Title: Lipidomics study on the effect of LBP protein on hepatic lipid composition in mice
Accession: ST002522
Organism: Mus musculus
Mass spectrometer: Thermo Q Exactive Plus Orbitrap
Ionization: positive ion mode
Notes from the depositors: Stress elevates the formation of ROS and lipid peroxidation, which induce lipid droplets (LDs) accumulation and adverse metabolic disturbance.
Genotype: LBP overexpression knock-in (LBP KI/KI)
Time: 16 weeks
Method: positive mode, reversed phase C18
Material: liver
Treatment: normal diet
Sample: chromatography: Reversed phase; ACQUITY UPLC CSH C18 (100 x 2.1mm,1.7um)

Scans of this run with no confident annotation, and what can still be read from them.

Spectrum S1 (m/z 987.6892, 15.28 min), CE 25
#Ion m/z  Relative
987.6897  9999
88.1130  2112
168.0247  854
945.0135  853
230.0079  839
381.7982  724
Tentative composition C63H96KO6+. Another ion of the same compound would help confirm this.

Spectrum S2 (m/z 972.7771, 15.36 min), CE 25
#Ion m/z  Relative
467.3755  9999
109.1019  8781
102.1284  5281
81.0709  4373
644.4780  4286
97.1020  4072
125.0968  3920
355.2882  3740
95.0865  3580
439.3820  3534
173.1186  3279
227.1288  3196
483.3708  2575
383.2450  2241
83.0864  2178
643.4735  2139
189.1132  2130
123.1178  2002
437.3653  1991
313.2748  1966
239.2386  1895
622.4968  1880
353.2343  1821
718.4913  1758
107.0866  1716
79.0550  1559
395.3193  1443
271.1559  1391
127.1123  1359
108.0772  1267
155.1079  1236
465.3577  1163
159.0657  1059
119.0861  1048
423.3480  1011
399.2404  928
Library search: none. No formula scored well. Fragments with one fitting formula: 173.1186 C9H17O3+, 155.1079 C9H15O2+, 125.0968 C8H13O+, 123.1178 C9H15+, 119.0861 C9H11+, 109.1019 C8H13+, 107.0866 C8H11+, 102.1284 C6H16N+, 97.1020 C7H13+, 95.0865 C7H11+, 83.0864 C6H11+, 81.0709 C6H9+, 79.0550 C6H7+.

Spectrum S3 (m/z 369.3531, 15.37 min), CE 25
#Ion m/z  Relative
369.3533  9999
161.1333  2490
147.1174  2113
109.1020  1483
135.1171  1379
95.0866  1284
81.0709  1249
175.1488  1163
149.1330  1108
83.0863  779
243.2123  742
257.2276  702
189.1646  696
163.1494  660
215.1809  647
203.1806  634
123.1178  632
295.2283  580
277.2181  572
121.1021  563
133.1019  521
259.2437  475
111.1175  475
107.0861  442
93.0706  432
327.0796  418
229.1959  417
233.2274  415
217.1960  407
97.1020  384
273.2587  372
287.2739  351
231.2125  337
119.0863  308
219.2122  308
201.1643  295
[M+H-H2O]+ of C27H46O; a weak lead is Cholesterol, CC(C)CCCC(C)C1CCC2C3CC=C4CC(O)CCC4(C)C3CCC12C or something close to it. Class: Steroids and steroid derivatives.
Annotated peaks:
- 369.3533 C27H45+ (precursor)
- 259.2437 C19H31+ loss of C8H14
- 257.2276 C19H29+ loss of C8H16
- 243.2123 C18H27+ loss of C9H18
- 233.2274 C17H29+ loss of C10H16
- 231.2125 C17H27+ loss of C10H18
- 219.2122 C16H27+ loss of C11H18
- 217.1960 C16H25+ loss of C11H20
- 215.1809 C16H23+ loss of C11H22
- 203.1806 C15H23+ loss of C12H22
- 189.1646 C14H21+ loss of C13H24
- 175.1488 C13H19+ loss of C14H26
- 163.1494 C12H19+
- 161.1333 C12H17+
- 149.1330 C11H17+
- 147.1174 C11H15+
- 135.1171 C10H15+
- 133.1019 C10H13+
- 123.1178 C9H15+
- 121.1021 C9H13+
- 119.0863 C9H11+
- 111.1175 C8H15+
- 109.1020 C8H13+
- 107.0861 C8H11+
- 97.1020 C7H13+
- 95.0866 C7H11+
- 93.0706 C7H9+
- 83.0863 C6H11+
- 81.0709 C6H9+
Candidates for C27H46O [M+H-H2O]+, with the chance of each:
- Cholesterol, CC(C)CCCC(C)C1CCC2C3CC=C4CC(O)CCC4(C)C3CCC12C (30%)
- other (70%)

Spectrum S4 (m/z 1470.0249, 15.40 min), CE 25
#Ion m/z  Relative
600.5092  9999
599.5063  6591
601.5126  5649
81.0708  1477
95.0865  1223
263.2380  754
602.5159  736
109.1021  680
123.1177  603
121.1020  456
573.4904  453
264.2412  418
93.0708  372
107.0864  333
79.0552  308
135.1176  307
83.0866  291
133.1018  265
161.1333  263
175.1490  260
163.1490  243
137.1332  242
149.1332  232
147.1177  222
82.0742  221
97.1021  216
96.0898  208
Ion formula C81H148NO17P2+; adduct and structure open. What was isolated is the M+1 isotope of that ion.

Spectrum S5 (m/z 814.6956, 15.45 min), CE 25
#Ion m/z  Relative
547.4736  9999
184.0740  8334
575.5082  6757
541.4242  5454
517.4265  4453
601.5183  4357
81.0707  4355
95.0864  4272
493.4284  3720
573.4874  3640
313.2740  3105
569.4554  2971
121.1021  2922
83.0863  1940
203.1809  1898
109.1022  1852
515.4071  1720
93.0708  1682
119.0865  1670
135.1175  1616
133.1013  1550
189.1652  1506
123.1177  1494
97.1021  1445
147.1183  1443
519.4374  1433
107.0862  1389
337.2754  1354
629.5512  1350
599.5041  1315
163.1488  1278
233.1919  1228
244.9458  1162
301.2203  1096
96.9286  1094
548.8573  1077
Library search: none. No formula scored well. Fragments with one fitting formula: 147.1183 C11H15+, 135.1175 C10H15+, 123.1177 C9H15+, 121.1021 C9H13+, 119.0865 C9H11+, 109.1022 C8H13+, 107.0862 C8H11+, 97.1021 C7H13+, 95.0864 C7H11+, 93.0708 C7H9+, 83.0863 C6H11+, 81.0707 C6H9+.

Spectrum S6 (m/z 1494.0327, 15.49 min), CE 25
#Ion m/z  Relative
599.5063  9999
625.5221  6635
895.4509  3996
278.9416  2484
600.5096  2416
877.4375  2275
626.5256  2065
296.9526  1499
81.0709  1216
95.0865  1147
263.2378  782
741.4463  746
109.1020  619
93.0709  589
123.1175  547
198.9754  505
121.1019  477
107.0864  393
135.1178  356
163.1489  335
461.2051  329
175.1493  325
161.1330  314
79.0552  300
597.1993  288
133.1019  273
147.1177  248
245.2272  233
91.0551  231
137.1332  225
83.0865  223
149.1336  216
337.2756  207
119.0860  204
Tentative composition C83H148NO17P2+. What was isolated is the M+1 isotope of that ion. The spectrum may be mixed.

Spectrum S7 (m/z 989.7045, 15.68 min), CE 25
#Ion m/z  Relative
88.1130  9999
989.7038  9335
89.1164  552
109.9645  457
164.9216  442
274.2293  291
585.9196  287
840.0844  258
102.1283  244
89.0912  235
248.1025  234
Ion formula C63H98KO6+; adduct and structure open. Another ion of the same compound would help confirm this. Much of the strong signal is not assigned to this ion.

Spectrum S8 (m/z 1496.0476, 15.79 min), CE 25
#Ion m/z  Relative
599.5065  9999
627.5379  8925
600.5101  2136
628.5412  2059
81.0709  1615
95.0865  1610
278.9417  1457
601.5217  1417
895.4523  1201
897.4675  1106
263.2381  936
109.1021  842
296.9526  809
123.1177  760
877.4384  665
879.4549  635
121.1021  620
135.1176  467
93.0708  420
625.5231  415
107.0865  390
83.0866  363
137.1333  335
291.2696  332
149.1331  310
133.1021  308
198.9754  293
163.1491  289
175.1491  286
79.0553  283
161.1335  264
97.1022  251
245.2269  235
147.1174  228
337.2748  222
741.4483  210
Tentative composition C83H150NO17P2+. What was isolated is the M+1 isotope of that ion.

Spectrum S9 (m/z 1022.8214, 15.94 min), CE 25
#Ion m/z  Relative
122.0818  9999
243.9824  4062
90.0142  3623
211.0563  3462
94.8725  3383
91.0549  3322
Tentative composition C67H108NO6+.
Annotated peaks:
- 91.0549 C7H7+

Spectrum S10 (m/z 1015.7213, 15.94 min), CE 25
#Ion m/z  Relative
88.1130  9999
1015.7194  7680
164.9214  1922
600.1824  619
Tentative composition C65H100KO6+. Another ion of the same compound would help confirm this. Much of the strong signal is not assigned to this ion.

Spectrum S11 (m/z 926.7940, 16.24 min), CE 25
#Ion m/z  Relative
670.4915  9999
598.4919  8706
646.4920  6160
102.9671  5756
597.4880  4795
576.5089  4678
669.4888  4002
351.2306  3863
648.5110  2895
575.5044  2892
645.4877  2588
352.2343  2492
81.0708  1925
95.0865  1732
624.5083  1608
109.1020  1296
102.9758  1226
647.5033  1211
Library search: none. No formula scored well. Fragments with one fitting formula: 109.1020 C8H13+, 95.0865 C7H11+, 81.0708 C6H9+. The spectrum may be mixed.

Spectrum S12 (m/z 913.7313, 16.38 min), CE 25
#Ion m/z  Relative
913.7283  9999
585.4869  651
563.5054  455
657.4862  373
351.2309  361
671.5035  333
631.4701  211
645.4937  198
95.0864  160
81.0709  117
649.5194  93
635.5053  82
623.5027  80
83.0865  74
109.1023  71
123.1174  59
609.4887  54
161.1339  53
Ion formula C58H98NaO6+; adduct and structure open. Another ion of the same compound would help confirm this.

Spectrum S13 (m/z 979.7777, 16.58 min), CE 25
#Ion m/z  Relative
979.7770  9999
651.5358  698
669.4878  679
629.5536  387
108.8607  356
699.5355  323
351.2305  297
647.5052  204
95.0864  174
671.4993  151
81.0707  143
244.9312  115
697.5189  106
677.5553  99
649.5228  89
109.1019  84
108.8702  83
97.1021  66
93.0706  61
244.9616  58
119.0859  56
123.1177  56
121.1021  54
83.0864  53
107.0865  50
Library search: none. No formula scored well. Fragments with one fitting formula: 123.1177 C9H15+, 121.1021 C9H13+, 119.0859 C9H11+, 109.1019 C8H13+, 107.0865 C8H11+, 97.1021 C7H13+, 95.0864 C7H11+, 93.0706 C7H9+, 83.0864 C6H11+, 81.0707 C6H9+.

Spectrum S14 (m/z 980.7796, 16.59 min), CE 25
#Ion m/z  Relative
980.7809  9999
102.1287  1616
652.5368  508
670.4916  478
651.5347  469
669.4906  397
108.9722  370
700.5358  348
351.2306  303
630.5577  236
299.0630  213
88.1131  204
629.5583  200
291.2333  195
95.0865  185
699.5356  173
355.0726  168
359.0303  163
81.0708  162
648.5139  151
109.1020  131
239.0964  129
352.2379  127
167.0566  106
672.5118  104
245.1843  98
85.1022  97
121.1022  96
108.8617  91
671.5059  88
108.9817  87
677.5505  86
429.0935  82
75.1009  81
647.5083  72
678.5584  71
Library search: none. No formula scored well. Fragments with one fitting formula: 121.1022 C9H13+, 109.1020 C8H13+, 102.1287 C6H16N+, 95.0865 C7H11+, 88.1131 C5H14N+, 85.1022 C6H13+, 81.0708 C6H9+.

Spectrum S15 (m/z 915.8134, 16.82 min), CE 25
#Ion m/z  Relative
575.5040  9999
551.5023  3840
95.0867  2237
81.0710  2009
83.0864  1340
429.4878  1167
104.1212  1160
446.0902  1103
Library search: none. No formula scored well. Fragments with one fitting formula: 95.0867 C7H11+, 83.0864 C6H11+, 81.0710 C6H9+.
